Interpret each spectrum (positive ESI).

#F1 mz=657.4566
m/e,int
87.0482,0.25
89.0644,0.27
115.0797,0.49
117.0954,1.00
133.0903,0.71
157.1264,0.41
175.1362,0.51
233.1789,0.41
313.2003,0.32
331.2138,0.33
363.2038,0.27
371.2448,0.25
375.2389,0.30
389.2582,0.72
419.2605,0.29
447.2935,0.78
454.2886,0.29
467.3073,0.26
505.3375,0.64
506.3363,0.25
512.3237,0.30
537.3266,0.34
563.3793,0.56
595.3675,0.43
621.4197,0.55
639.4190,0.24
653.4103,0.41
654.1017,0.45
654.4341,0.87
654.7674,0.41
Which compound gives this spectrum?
Ion formula probably C34H66NaO10+. The call may need more than this one scan. Some main peaks are unassigned, so the spectrum may be mixed. Retention 9.5 min.

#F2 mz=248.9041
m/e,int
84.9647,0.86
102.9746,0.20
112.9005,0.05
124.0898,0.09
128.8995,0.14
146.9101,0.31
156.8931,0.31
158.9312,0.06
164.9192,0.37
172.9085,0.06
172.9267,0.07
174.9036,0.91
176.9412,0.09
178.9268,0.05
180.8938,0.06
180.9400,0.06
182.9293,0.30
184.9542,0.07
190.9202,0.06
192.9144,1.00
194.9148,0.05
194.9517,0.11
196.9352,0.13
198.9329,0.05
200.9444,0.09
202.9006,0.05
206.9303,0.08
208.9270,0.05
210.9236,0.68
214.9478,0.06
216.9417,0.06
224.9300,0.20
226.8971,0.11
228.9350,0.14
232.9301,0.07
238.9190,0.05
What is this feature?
Reads as inorganic or metal-containing ion. Retention 12.5 min.

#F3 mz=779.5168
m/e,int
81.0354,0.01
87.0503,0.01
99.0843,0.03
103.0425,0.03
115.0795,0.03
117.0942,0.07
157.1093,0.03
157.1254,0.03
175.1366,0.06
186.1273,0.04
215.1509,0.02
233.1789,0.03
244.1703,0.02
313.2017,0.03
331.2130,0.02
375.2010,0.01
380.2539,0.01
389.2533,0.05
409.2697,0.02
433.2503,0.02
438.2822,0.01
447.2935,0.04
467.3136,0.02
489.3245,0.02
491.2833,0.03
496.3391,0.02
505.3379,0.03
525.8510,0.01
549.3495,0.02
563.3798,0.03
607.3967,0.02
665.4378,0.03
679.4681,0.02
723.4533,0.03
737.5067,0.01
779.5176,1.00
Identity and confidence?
Precursor loses C2H2O to 737.5067, C4H8 to 723.4533. Retention 8.9 min.

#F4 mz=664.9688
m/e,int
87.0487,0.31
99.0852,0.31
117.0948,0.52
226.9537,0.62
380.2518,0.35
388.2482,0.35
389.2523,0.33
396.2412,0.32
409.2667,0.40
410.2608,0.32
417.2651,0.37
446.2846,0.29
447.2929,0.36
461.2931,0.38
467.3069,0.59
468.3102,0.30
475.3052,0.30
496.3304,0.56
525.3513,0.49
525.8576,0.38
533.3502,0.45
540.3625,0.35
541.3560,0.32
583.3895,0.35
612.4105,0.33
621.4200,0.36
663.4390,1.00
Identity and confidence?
Reads as inorganic or metal-containing ion. This scan alone may not settle the call. Retention 11.5 min.

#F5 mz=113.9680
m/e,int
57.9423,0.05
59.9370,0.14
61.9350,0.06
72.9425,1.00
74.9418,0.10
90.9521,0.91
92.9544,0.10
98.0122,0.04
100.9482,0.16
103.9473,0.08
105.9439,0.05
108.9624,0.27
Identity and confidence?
Reads as inorganic or metal-containing ion. Retention 12.4 min.

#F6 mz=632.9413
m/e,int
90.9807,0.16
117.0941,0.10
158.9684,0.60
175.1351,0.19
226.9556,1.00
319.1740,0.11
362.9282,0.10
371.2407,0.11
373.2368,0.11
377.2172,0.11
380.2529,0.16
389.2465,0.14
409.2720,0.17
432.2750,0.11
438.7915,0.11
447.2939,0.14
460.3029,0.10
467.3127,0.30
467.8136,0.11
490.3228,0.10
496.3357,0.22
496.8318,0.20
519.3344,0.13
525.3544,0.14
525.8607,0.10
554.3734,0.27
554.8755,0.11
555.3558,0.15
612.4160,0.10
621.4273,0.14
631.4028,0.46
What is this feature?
Reads as inorganic or metal-containing ion. This scan alone may not settle the call. Retention 11.9 min.

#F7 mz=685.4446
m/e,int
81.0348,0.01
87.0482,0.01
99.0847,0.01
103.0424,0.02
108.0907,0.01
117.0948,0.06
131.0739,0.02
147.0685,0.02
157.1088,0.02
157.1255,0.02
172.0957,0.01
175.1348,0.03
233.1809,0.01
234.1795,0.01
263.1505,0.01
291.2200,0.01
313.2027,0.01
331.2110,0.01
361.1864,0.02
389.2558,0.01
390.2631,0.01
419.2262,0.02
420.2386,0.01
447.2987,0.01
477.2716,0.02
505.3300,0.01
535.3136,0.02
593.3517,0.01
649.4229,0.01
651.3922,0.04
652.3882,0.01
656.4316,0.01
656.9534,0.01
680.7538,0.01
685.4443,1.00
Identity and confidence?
Precursor loses 2 H2O to 649.4229. Retention 8.1 min.

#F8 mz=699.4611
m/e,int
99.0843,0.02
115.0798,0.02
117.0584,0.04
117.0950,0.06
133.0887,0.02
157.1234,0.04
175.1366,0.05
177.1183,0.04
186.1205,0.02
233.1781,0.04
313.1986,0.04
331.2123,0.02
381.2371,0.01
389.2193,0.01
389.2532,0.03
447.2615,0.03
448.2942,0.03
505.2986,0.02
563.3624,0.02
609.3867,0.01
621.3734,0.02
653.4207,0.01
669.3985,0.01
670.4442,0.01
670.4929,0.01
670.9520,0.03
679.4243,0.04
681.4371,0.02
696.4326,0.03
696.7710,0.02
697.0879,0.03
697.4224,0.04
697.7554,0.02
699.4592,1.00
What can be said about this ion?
Precursor loses C2H6O to 653.4207. Retention 8.6 min.

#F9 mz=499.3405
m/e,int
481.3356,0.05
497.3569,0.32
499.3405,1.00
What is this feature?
Ion formula probably C29H48NaO5+. Retention 8.1 min.

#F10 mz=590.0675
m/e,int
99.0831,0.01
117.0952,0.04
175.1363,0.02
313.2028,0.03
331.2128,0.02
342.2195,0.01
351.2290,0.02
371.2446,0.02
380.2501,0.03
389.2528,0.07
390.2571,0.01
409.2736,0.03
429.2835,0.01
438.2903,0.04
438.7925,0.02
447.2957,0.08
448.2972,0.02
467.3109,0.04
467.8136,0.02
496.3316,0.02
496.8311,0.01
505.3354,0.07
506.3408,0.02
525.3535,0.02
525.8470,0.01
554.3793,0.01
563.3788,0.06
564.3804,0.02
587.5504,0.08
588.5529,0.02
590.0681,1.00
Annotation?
Reads as inorganic or metal-containing ion. This scan alone may not settle the call. Retention 10.0 min.

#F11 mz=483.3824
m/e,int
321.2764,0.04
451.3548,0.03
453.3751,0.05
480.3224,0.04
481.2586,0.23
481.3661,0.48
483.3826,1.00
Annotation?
Ion formula probably C30H52NaO3+. This scan alone may not settle the call. Retention 8.1 min.

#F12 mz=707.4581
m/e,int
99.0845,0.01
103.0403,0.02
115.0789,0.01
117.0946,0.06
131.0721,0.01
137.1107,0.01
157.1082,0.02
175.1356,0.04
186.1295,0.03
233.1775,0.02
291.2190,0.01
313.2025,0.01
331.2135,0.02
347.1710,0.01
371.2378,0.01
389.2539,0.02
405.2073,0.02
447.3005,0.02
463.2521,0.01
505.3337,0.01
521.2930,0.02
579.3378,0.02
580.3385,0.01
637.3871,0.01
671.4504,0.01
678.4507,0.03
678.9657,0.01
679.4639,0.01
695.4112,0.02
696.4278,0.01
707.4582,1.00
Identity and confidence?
Ion formula probably C34H68NaO13+. This scan alone may not settle the call. Retention 8.1 min.

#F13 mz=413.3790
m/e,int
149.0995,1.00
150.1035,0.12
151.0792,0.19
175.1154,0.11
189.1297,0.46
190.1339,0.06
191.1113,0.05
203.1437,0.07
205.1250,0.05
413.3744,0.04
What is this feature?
Ion formula probably C29H49O+. This scan alone may not settle the call. Some main peaks are unassigned, so the spectrum may be mixed. Retention 8.0 min.

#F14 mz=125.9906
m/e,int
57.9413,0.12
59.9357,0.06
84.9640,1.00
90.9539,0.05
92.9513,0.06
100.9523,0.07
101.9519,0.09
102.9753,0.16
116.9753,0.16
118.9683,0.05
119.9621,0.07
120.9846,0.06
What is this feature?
Reads as inorganic or metal-containing ion. Retention 12.4 min.

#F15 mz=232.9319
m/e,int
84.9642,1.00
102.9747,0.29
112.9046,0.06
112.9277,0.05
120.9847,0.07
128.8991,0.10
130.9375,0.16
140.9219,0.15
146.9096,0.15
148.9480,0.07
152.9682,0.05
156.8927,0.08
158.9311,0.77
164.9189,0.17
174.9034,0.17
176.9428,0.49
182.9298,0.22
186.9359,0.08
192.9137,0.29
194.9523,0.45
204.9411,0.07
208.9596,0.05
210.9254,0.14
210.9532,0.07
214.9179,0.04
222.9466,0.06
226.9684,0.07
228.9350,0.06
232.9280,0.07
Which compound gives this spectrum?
Reads as inorganic or metal-containing ion. Retention 12.5 min.

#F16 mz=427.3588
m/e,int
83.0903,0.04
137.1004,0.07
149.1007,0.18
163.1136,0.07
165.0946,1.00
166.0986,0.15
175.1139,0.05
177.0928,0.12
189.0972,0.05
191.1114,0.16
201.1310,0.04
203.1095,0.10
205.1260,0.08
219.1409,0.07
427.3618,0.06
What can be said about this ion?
The ion is C29H47O2+. This scan alone may not settle the call. Some main peaks are unassigned, so the spectrum may be mixed. Retention 8.3 min.

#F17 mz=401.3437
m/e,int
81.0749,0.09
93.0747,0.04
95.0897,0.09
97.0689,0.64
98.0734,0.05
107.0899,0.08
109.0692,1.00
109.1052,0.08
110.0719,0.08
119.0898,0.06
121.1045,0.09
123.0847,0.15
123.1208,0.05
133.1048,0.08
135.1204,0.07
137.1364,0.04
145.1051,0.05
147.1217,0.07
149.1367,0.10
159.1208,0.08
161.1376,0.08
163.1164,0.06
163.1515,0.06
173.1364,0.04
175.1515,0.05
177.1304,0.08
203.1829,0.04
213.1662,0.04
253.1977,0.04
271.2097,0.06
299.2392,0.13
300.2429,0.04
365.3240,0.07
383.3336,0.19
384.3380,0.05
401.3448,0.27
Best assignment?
Likely formula C27H44O2 ([M+H]+, ion C27H45O2+). Some main peaks are unassigned, so the spectrum may be mixed. Retention 8.2 min.

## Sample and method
Organism: Mus musculus
Instrument: impact
Study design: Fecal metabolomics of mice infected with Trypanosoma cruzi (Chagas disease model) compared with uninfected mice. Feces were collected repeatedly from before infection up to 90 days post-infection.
Sample metadata: extract: 50% methanol; material: feces; infection phase: post; treatment: Trypanosoma cruzi infection (CL+Luc); latitude and longitude as deposited: 32.84 N, 117.26 W; time: day 21 post-infection; health: Chagas disease (infected); method: LC-MS C18 positive ESI, maXis Impact
Repository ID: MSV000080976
